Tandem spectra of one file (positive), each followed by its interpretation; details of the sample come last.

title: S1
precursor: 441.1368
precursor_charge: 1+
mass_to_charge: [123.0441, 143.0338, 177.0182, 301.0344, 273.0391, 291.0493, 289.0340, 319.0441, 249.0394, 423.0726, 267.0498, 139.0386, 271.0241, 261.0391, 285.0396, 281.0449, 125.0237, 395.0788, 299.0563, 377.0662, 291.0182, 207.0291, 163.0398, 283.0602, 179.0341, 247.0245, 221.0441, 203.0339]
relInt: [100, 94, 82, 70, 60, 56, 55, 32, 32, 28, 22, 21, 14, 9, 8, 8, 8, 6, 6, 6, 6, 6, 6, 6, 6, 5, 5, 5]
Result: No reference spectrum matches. No formula scored well. Fragments with one fitting formula: 125.0237 C6H5O3+, 123.0441 C7H7O2+. tR 3.6 min.

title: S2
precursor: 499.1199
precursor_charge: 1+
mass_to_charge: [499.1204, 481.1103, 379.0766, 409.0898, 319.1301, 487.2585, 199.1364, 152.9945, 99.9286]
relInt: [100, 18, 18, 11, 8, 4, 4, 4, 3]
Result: Tentative composition C23H24NaO11+. tR 3.8 min.
Fragment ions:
- 319.1301: C19H20NaO3+
- 409.0898: C20H18NaO8+ loss of C3H6O3
- 481.1103: C23H22NaO10+ loss of H2O
- 499.1204: C23H24NaO11+ precursor
Ranked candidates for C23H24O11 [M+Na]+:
- COc1ccc(-c2cc(=O)c3c(O)c(OC)c(O)c(C4OC(CO)C(O)C(O)C4O)c3o2)cc1: 12%
- something else: 88%

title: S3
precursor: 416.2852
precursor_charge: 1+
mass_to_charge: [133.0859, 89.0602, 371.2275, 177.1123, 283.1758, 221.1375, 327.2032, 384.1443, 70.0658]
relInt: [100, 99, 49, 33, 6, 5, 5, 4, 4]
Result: C18H42NO9+; most likely C18H38O9 as [M+NH4]+. No structure assigned. Likely class: Organooxygen compounds. tR 3.8 min.
Fragment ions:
- 89.0602: C4H9O2+
- 133.0859: C6H13O3+
- 177.1123: C8H17O4+
- 283.1758: C12H27O7+
- 327.2032: C14H31O8+ loss of C4H11NO
- 371.2275: C16H35O9+ loss of C2H7N
Ranked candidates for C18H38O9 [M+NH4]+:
- 3,6,9,12,15,18,21,24-octaoxahexacosan-1-ol, CCOCCOCCOCCOCCOCCOCCOCCOCCO: 41%
- something else: 59%

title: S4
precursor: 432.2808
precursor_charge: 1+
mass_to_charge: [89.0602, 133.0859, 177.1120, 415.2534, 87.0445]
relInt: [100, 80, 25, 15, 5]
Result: Likely Nonaethylene glycol, OCCOCCOCCOCCOCCOCCOCCOCCOCCO (C18H38O10, [M+NH4]+). tR 3.9 min.
Fragment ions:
- 87.0445: C4H7O2+
- 89.0602: C4H9O2+ (*CCOCCO)
- 133.0859: C6H13O3+ (*CCOCCOCCO)
- 177.1120: C8H17O4+ (*CCOCCOCCOCCO)
- 415.2534: C18H39O10+ loss of NH3
Ranked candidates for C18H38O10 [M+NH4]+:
- Nonaethylene glycol, OCCOCCOCCOCCOCCOCCOCCOCCOCCO: 88%
- something else: 12%

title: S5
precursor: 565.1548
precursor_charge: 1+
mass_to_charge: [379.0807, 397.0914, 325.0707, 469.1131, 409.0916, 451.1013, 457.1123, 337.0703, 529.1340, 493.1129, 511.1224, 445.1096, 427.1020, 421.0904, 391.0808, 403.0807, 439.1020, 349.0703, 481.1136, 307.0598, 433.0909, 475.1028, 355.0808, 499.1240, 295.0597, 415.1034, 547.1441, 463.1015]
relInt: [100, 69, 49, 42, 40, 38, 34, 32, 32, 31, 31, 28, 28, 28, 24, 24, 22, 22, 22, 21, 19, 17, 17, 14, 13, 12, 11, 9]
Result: Ion formula C26H29O14+; adduct and structure open. tR 4.1 min.
Fragment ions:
- 295.0597: C17H11O5+
- 307.0598: C18H11O5+
- 325.0707: C18H13O6+
- 337.0703: C19H13O6+
- 355.0808: C19H15O7+
- 397.0914: C21H17O8+
- 403.0807: C23H15O7+
- 415.1034: C21H19O9+
- 427.1020: C22H19O9+
- 433.0909: C24H17O8+
- 439.1020: C23H19O9+
- 457.1123: C23H21O10+
- 463.1015: C25H19O9+
- 469.1131: C24H21O10+ loss of C2H8O4
- 475.1028: C26H19O9+ loss of H10O5
- 481.1136: C25H21O10+ loss of CH8O4
- 493.1129: C26H21O10+ loss of H8O4
- 499.1240: C25H23O11+ loss of CH6O3
- 511.1224: C26H23O11+ loss of 3 H2O
- 529.1340: C26H25O12+ loss of 2 H2O
- 547.1441: C26H27O13+ loss of H2O

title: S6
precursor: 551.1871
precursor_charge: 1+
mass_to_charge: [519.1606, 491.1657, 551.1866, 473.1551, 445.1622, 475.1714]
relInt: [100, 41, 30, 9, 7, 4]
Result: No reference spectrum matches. Ranked ion formulas (unconfirmed): C25H31N2O12+ (95% of fragment height). Top candidate: [M+H]+ of C25H30N2O12. Assuming C25H31N2O12+: fragment formulas: 519.1606 C24H27N2O11+, 491.1657 C23H27N2O10+, 475.1714 C23H27N2O9+, 473.1551 C23H25N2O9+, 445.1622 C22H25N2O8+. Losses from the precursor: CH4O to 519.1606, C2H4O2 to 491.1657. tR 4.2 min.

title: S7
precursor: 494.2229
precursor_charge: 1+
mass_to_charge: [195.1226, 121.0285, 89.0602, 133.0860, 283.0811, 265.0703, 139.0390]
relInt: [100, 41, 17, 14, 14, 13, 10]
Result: Tentative composition C21H36NO12+. tR 4.2 min.
Fragment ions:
- 89.0602: C4H9O2+
- 121.0285: C7H5O2+
- 133.0860: C6H13O3+
- 139.0390: C7H7O3+
- 195.1226: C8H19O5+
- 265.0703: C13H13O6+

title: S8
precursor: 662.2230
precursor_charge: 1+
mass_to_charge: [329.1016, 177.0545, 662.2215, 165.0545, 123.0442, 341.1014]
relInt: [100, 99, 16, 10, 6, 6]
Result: Tentative composition C35H36NO12+. tR 4.3 min.
Fragment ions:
- 123.0442: C7H7O2+
- 165.0545: C9H9O3+
- 177.0545: C10H9O3+
- 329.1016: C18H17O6+
- 341.1014: C19H17O6+
- 662.2215: C35H36NO12+ precursor

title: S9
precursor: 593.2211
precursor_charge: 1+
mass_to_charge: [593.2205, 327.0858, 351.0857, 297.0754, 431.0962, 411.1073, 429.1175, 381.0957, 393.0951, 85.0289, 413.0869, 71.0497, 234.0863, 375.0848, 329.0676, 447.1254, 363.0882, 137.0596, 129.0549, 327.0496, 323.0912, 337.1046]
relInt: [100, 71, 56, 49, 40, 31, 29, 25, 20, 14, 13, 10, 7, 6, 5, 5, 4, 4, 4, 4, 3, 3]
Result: [M+Na]+ of C27H38O13; a weak lead is COc1cc(C(O)C(CO)Oc2c(OC)cc(CCCO)cc2OC)ccc1OC1OC(CO)C(O)C(O)C1O or something close to it. This scan alone may not settle the call. tR 4.4 min.
Fragment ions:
- 71.0497: C4H7O+
- 85.0289: C4H5O2+
- 129.0549: C6H9O3+
- 137.0596: C8H9O2+
- 234.0863: C11H15NaO4+•
- 297.0754: C17H13O5+
- 323.0912: C19H15O5+
- 327.0496: C15H12NaO7+
- 327.0858: C16H16NaO6+
- 337.1046: C18H18NaO5+
- 429.1175: C20H22NaO9+
- 431.0962: C19H20NaO10+
- 447.1254: C20H24NaO10+
- 593.2205: C27H38NaO13+ precursor
Ranked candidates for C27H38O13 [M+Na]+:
- COc1cc(C(O)C(CO)Oc2c(OC)cc(CCCO)cc2OC)ccc1OC1OC(CO)C(O)C(O)C1O: 33%
- something else: 67%

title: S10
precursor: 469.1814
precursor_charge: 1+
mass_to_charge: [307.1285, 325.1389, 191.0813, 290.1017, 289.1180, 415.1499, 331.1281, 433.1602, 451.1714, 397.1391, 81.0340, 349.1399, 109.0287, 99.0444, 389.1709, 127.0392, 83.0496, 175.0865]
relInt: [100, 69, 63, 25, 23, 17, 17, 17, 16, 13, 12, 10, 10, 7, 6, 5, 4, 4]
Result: Tentative composition C21H29N2O10+. tR 4.5 min.
Fragment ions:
- 81.0340: C5H5O+
- 83.0496: C5H7O+
- 99.0444: C5H7O2+
- 109.0287: C6H5O2+
- 127.0392: C6H7O3+
- 175.0865: C10H11N2O+
- 191.0813: C10H11N2O2+
- 289.1180: C15H17N2O4+
- 307.1285: C15H19N2O5+
- 325.1389: C15H21N2O6+
- 331.1281: C14H21NO8+•
- 349.1399: C17H21N2O6+
- 389.1709: C20H25N2O6+ loss of CH4O4
- 397.1391: C21H21N2O6+ loss of H8O4
- 415.1499: C21H23N2O7+ loss of 3 H2O
- 433.1602: C21H25N2O8+ loss of 2 H2O
- 451.1714: C21H27N2O9+ loss of H2O

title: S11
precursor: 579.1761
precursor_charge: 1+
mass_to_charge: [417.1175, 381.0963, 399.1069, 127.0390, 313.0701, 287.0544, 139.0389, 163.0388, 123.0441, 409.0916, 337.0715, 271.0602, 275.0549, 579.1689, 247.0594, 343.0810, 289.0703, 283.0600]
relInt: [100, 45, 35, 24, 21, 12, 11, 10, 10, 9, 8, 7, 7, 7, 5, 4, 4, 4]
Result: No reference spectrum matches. No formula scored well. Fragments with one fitting formula: 127.0390 C6H7O3+, 123.0441 C7H7O2+. tR 4.5 min.

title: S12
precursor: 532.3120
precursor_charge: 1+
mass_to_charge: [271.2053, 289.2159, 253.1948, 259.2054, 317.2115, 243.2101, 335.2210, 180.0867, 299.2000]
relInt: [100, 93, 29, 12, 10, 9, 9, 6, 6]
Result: [M+NH4]+ of C26H42O10; a weak lead is CC1(CCOC2OC(CO)C(O)C(O)C2O)CCC23OC2(C1)C(O)CC1C(C)(C(=O)O)CCCC13C or something close to it. tR 4.6 min.
Fragment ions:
- 180.0867: C6H14NO5+
- 253.1948: C19H25+
- 259.2054: C18H27O+
- 271.2053: C19H27O+
- 289.2159: C19H29O2+
- 335.2210: C20H31O4+
Ranked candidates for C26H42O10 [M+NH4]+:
- CC1(CCOC2OC(CO)C(O)C(O)C2O)CCC23OC2(C1)C(O)CC1C(C)(C(=O)O)CCCC13C: 20%
- CC1(CCOC2OC(CO)C(O)C(O)C2O)CCC2(O)C(CC(=O)C3C(C)(C(=O)O)CCCC32C)C1: 7%
- CC12CCC3C(CC(O)C4C(C)(C(=O)O)CCCC34C)(C1)OC2COC1OC(CO)C(O)C(O)C1O: 6%
- something else: 67%

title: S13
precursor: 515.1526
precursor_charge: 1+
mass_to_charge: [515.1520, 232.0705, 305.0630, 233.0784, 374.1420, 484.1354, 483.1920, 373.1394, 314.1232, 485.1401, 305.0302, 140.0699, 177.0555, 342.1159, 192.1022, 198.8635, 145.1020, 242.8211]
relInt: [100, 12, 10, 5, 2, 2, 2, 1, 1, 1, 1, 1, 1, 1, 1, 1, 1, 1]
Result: C24H28NaO11+; most likely C24H28O11 as [M+Na]+. No structure assigned. tR 4.7 min.
Fragment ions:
- 145.1020: C11H13+
- 177.0555: C10H9O3+
- 232.0705: C11H13NaO4+•
- 233.0784: C11H14NaO4+
- 305.0302: C14H9O8+
- 305.0630: C13H14NaO7+
- 484.1354: C23H25NaO10+•
- 515.1520: C24H28NaO11+ precursor
Ranked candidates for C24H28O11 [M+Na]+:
- COc1cc(C=CCO)cc(OC)c1OC1OC(COC(=O)c2ccc(O)cc2)C(O)C(O)C1O (in silico): 22%
- something else: 78%

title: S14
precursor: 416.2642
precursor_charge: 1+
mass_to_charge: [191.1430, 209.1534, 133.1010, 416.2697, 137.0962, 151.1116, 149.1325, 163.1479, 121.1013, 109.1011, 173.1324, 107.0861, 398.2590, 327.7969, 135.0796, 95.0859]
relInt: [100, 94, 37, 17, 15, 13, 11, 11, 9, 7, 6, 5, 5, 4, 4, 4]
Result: C21H38NO7+; most likely C21H34O7 as [M+NH4]+. No structure assigned. tR 4.8 min.
Fragment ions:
- 95.0859: C7H11+
- 107.0861: C8H11+
- 109.1011: C8H13+
- 121.1013: C9H13+
- 133.1010: C10H13+
- 137.0962: C9H13O+
- 149.1325: C11H17+
- 151.1116: C10H15O+
- 163.1479: C12H19+
- 173.1324: C13H17+
- 191.1430: C13H19O+
- 209.1534: C13H21O2+
- 416.2697: C21H38NO7+ precursor

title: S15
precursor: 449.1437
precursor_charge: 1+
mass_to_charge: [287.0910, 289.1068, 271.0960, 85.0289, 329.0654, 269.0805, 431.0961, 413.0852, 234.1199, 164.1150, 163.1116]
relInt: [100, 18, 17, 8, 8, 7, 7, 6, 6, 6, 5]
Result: Tentative composition C22H25O10+. tR 4.8 min.
Fragment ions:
- 85.0289: C4H5O2+
- 163.1116: C11H15O+
- 269.0805: C16H13O4+
- 271.0960: C16H15O4+
- 287.0910: C16H15O5+
- 289.1068: C16H17O5+
- 329.0654: C17H13O7+
Ranked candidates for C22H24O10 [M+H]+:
- COc1cc(OC2OC(CO)C(O)C(O)C2O)c2c(O)c3c(cc2c1)CC(C)=COC3=O: 6%
- Quinquangulin-6-glucoside, COc1cc(OC2OC(CO)C(O)C(O)C2O)c2c(O)c3c(=O)cc(C)oc3cc2c1C: 5%
- something else: 89%

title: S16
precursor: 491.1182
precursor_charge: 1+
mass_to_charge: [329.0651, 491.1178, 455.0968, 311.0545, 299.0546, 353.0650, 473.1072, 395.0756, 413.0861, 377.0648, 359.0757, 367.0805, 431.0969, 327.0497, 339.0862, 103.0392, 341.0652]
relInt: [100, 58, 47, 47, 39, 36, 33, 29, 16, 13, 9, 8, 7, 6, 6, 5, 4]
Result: [M+H]+ of C23H22O12; a weak lead is CC(=O)OCC1OC(c2c(O)cc(O)c3c(=O)cc(-c4ccc(O)c(O)c4)oc23)C(O)C(O)C1O or something close to it. tR 4.8 min.
Fragment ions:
- 103.0392: C4H7O3+
- 299.0546: C16H11O6+
- 311.0545: C17H11O6+
- 327.0497: C17H11O7+
- 329.0651: C17H13O7+
- 339.0862: C19H15O6+
- 341.0652: C18H13O7+
- 353.0650: C19H13O7+
- 359.0757: C18H15O8+
- 367.0805: C20H15O7+
- 377.0648: C21H13O7+
- 395.0756: C21H15O8+ loss of C2H8O4
- 413.0861: C21H17O9+ loss of C2H6O3
- 431.0969: C21H19O10+ loss of C2H4O2
- 455.0968: C23H19O10+ loss of 2 H2O
- 473.1072: C23H21O11+ loss of H2O
- 491.1178: C23H23O12+ precursor

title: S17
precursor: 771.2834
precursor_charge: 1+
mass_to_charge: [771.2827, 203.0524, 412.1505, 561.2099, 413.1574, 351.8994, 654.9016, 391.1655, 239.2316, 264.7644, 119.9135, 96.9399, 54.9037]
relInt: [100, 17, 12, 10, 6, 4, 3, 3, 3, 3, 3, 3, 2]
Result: C37H48NaO16+; most likely C37H48O16 as [M+Na]+. No structure assigned. This ion alone may not settle the call. tR 4.9 min.
Fragment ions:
- 203.0524: C6H12NaO6+
- 412.1505: C21H25NaO7+•
- 413.1574: C21H26NaO7+
- 561.2099: C30H34NaO9+
- 771.2827: C37H48NaO16+ precursor

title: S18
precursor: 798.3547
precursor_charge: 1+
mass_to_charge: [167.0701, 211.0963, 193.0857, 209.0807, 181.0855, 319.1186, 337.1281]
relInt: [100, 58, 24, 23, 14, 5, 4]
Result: C38H56NO17+; most likely C38H52O17 as [M+NH4]+. No structure assigned. Likely class: Lignan glycosides. tR 4.9 min.
Fragment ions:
- 167.0701: C9H11O3+
- 181.0855: C10H13O3+
- 193.0857: C11H13O3+
- 209.0807: C11H13O4+
- 211.0963: C11H15O4+
- 319.1186: C17H19O6+
- 337.1281: C17H21O7+

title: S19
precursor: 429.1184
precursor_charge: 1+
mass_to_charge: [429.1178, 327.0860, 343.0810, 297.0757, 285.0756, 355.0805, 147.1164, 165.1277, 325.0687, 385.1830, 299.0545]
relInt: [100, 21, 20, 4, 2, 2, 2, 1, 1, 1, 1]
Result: Tentative composition C22H21O9+. tR 4.9 min.
Fragment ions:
- 147.1164: C11H15+
- 285.0756: C16H13O5+
- 297.0757: C17H13O5+
- 299.0545: C16H11O6+
- 327.0860: C18H15O6+
- 343.0810: C18H15O7+ loss of C4H6O2
- 355.0805: C19H15O7+ loss of C3H6O2
- 429.1178: C22H21O9+ precursor

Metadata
Sample origin: Ochna multiflora
Instrument: Orbitrap Fusion
Sample: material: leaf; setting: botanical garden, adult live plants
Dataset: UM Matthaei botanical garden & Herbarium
